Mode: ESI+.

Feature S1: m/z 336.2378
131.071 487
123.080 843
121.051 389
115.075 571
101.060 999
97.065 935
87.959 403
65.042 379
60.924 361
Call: Peaks explained: 123.080 C8H11O+, 101.060 C5H9O2+, 97.065 C6H9O+. Best ion formula, uncertain: C16H34NO6+. The spectrum may be mixed. Observed at 29.7 min. Collision energy 30.

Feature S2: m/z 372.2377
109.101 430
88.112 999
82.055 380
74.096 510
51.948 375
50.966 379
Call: Best ion formula, uncertain: C19H34NO6+. This ion alone may not settle the call. The spectrum may be mixed. Observed at 29.7 min. Collision energy 30.

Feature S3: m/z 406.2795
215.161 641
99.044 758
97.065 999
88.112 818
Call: Best ion formula, uncertain: C20H40NO7+. A better scan would help confirm this. The spectrum may be mixed. Observed at 29.7 min. Collision energy 30.

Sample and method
Organism: Caenorhabditis elegans
Instrument: Thermo Orbitrap ID-X Tribrid
Material: whole worms (day 1 adults)
Genotype: osm-8(dr170) mutant
Method: positive mode lipidomics, C18
Time: day 1 adult
Medium: NGM plates with OP50, 51 mM NaCl
Sample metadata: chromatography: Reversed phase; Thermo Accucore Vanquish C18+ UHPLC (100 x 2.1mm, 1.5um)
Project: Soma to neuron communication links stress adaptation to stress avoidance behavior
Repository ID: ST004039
